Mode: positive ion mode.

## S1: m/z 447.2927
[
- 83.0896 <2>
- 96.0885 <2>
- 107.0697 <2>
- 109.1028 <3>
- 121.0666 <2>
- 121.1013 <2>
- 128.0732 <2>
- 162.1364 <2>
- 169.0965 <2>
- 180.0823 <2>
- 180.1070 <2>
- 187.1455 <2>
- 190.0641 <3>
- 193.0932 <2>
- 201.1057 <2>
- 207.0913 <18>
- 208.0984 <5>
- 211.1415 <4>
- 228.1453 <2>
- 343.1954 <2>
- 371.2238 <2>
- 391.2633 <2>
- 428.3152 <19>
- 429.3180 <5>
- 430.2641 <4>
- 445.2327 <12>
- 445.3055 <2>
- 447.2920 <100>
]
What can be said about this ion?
Tentative composition C21H44NaO8+. This ion alone may not settle the call. Retention 4.1 min.

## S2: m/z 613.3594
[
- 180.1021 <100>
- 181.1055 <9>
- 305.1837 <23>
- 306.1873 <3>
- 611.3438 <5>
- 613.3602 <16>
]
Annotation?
Tentative composition C33H49N4O7+. Estimated probability 0.70. Retention 4.1 min.

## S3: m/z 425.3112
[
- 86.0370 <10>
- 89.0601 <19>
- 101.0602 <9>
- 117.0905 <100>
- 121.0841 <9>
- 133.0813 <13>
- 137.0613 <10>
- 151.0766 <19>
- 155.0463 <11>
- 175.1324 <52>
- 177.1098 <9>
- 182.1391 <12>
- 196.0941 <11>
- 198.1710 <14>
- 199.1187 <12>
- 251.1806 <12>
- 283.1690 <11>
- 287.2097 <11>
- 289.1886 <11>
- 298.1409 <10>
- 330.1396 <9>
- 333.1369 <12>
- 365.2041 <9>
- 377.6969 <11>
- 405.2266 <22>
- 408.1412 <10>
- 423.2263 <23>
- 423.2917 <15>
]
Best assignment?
Main product ions: 175.1324 C9H19O3+, 117.0905 C6H13O2+, 101.0602 C5H9O2+, 89.0601 C4H9O2+. [M+H]+ of C21H44O8; best candidate, uncertain: PPG (7), CC(O)COC(C)COC(C)COC(C)COC(C)COC(C)COC(C)CO. Retention 4.1 min.

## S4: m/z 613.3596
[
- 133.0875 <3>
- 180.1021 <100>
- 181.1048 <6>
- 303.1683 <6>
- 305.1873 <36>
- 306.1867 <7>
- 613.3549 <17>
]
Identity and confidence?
Peaks explained: 306.1867 C21H24NO+, 305.1873 C17H25N2O3+, 180.1021 C10H14NO2+. Tentative composition C33H49N4O7+. Estimated probability 0.70. Retention 4.1 min.

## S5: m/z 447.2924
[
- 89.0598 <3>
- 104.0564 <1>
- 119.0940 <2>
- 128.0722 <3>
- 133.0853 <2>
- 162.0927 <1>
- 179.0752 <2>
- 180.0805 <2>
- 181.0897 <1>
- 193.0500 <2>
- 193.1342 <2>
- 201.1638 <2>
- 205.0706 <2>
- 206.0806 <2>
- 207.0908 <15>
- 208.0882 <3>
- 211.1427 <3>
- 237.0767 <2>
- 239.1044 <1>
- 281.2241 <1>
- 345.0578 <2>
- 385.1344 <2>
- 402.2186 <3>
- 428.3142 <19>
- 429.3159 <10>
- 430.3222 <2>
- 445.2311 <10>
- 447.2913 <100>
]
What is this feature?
Tentative composition C21H44NaO8+. This ion alone may not settle the call. Retention 4.1 min.

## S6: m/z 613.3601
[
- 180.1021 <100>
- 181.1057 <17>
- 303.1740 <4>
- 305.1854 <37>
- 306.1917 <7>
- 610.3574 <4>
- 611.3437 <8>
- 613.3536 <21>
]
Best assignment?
Peaks explained: 305.1854 C17H25N2O3+, 303.1740 C22H23O+, 180.1021 C10H14NO2+. Tentative composition C33H49N4O7+. Estimated probability 0.70. Retention 4.1 min.

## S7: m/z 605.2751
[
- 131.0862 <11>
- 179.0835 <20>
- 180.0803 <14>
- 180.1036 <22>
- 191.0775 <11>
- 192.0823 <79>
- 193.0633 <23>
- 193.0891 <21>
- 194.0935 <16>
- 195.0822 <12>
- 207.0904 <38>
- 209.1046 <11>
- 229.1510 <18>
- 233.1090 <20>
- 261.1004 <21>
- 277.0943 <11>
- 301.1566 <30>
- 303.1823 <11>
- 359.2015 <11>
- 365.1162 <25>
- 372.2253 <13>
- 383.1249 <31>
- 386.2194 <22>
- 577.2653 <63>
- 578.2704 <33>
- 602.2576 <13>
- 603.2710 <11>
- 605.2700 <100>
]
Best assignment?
Tentative composition C31H37N6O7+. A better scan would help confirm this. Estimated probability 0.73. Retention 4.1 min.
Chance of each structure for C31H36N6O7 [M+H]+: 24% CCCCC1=NC2(CCCC2)C(=O)N1Cc1ccc(-c2ccccc2-c2nnn(C3OC(C(=O)O)C(O)C(O)C3O)n2)cc1; 76% none of these

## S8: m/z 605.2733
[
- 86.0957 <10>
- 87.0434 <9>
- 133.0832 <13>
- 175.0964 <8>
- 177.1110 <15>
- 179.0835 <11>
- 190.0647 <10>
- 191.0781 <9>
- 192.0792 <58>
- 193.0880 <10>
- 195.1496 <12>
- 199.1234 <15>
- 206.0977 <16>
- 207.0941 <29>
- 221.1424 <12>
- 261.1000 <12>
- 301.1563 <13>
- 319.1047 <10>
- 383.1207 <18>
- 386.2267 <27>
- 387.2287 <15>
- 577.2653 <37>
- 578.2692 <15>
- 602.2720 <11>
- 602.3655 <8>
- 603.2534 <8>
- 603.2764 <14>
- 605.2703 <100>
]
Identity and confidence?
Fragment formulas: 319.1047 C14H15N4O5+, 301.1563 C17H21N2O3+, 199.1234 C13H15N2+, 195.1496 C11H19N2O+. Ion C31H37N6O7+, likely [M+H]+ of C31H36N6O7; structure open. Estimated probability 0.75. Retention 4.1 min.
Chance of each structure for C31H36N6O7 [M+H]+: 38% CCCCC1=NC2(CCCC2)C(=O)N1Cc1ccc(-c2ccccc2-c2nnn(C3OC(C(=O)O)C(O)C(O)C3O)n2)cc1; 3% O=C(O)C1OC(n2nnc(-c3ccccc3-c3ccc(CN4C(=O)C5(CCCC5)N=C4CCCCO)cc3)n2)C(O)CC1O (in silico); 59% none of these

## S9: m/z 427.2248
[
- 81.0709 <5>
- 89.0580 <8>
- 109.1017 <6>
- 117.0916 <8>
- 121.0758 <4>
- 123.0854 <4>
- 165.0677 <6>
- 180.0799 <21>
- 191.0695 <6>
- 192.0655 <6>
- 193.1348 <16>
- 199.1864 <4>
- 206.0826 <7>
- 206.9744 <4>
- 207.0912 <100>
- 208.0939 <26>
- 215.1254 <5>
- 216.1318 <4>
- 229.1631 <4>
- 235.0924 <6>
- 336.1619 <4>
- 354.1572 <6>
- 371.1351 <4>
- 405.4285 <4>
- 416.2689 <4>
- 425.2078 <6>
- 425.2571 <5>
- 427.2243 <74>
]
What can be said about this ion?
Fragment formulas: 207.0912 C14H11N2+, 180.0799 C13H10N+, 109.1017 C8H13+. [M+H]+ of C25H26N6O; best candidate, uncertain: Pratosartan, CCCc1nc2c(n1Cc1ccc(-c3ccccc3-c3nn[nH]n3)cc1)C(=O)CCCC2. Class: Azoles. Estimated probability 0.61. Retention 4.1 min.
Chance of each structure for C25H26N6O [M+H]+: 61% Pratosartan, CCCc1nc2c(n1Cc1ccc(-c3ccccc3-c3nn[nH]n3)cc1)C(=O)CCCC2; 39% none of these

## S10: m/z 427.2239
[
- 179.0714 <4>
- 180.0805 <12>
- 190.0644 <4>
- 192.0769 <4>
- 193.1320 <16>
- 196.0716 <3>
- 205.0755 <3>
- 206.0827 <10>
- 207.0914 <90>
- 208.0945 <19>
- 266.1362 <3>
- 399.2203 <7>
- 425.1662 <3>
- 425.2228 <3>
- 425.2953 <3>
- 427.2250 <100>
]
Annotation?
Likely Pratosartan, CCCc1nc2c(n1Cc1ccc(-c3ccccc3-c3nn[nH]n3)cc1)C(=O)CCCC2 (C25H26N6O, [M+H]+). Class: Benzene and substituted derivatives. Estimated probability 0.79. Retention 4.1 min.
Chance of each structure for C25H26N6O [M+H]+: 79% Pratosartan, CCCc1nc2c(n1Cc1ccc(-c3ccccc3-c3nn[nH]n3)cc1)C(=O)CCCC2; 21% none of these

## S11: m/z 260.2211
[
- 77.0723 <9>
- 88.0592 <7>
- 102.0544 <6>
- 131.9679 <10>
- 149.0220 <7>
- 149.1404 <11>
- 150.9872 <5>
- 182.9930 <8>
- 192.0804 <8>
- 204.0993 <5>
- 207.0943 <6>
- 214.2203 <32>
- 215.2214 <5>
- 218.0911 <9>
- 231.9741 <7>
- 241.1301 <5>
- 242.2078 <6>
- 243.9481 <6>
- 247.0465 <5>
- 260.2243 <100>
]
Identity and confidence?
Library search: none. No formula scored well. Small ions: 149.1404 C5H17N4O+, 102.0544 C4H8NO2+. Retention 4.1 min.

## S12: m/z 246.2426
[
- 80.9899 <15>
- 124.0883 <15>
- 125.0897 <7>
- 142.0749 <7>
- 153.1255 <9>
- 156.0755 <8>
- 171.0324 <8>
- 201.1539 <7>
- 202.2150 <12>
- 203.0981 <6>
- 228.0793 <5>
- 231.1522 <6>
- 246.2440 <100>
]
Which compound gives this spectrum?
Composition C14H32NO2+; not identified further. A better scan would help confirm this. Retention 4.2 min.

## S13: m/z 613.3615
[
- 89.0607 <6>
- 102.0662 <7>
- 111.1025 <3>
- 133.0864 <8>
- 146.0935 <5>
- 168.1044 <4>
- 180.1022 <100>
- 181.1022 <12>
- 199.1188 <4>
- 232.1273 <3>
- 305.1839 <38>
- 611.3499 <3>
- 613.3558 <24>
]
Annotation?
Fragments: 181.1022 C14H13+, 180.1022 C10H14NO2+, 102.0662 C3H8N3O+. Tentative composition C33H49N4O7+. Estimated probability 0.70. Retention 4.2 min.

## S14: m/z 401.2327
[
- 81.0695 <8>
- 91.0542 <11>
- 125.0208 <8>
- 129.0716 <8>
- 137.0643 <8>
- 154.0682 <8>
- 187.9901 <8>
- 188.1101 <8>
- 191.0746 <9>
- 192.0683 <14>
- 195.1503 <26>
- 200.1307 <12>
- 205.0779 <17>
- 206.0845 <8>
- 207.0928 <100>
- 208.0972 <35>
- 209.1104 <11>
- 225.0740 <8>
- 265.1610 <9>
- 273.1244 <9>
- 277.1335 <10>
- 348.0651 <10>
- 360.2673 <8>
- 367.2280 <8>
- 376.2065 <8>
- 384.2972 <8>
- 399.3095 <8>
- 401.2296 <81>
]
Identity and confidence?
Tentative composition C24H33O5+. A better scan would help confirm this. Some main peaks are unassigned, so the spectrum may be mixed. Retention 4.2 min.

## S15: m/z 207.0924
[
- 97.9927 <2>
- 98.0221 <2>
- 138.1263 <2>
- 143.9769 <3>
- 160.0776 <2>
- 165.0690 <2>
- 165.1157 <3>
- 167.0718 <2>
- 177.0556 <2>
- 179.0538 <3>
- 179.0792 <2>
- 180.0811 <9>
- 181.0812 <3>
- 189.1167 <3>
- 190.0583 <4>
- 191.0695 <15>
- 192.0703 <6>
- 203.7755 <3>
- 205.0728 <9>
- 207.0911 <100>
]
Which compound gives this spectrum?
Composition C14H11N2+; not identified further. A better scan would help confirm this. Retention 4.2 min.

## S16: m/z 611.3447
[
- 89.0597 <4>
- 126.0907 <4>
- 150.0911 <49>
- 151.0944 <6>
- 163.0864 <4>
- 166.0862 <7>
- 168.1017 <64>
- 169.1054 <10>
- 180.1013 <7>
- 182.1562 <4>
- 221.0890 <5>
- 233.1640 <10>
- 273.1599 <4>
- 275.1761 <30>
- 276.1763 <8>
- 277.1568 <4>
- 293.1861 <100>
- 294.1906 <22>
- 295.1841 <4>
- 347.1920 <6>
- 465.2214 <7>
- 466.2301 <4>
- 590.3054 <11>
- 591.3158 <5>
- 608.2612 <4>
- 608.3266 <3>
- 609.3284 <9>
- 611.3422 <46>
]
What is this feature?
Ion C33H47N4O7+, likely [M+H]+ of C33H46N4O7; structure open. Class: Tetrapyrroles and derivatives. Estimated probability 0.81. Retention 4.3 min.

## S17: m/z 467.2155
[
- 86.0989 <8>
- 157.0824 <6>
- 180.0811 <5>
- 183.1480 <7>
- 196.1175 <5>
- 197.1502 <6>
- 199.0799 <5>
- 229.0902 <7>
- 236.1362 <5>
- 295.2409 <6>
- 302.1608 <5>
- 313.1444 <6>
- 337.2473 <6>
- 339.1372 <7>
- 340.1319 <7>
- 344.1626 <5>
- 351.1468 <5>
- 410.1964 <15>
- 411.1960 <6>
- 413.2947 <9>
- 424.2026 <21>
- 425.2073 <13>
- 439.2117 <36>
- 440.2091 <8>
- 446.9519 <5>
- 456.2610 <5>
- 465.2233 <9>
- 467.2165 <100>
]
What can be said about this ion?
Composition C25H28N6NaO2+; not identified further. This ion alone may not settle the call. Retention 4.3 min.

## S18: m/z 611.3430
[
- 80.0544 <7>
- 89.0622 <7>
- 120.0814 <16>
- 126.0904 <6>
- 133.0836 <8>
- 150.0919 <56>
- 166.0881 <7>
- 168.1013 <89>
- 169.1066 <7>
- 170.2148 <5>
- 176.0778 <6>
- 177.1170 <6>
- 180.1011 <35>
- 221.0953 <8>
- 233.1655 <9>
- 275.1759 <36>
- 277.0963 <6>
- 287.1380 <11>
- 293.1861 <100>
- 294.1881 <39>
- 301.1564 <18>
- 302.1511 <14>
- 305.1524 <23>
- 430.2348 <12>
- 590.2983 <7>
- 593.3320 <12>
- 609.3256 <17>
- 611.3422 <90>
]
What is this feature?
Ion C33H47N4O7+, likely [M+H]+ of C33H46N4O7; structure open. Class: Tetrapyrroles and derivatives. A better scan would help confirm this. Estimated probability 0.79. Retention 4.3 min.

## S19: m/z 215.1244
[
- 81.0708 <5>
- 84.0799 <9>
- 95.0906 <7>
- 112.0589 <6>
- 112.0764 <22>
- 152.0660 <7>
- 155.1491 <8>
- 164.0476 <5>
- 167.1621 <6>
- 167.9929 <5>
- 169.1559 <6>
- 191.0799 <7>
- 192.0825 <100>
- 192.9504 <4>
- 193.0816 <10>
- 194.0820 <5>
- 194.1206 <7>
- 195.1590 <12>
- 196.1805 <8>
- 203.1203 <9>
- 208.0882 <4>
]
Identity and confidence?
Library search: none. No formula scored well. Small ions: 84.0799 C5H10N+. Retention 4.3 min.

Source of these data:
Organism or sample type: Homo sapiens
Mass spectrometer: maXis impact HD
Sample: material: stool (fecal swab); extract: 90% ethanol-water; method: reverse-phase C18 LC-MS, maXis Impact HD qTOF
Project: American Gut Phase 1 - Metabolomics
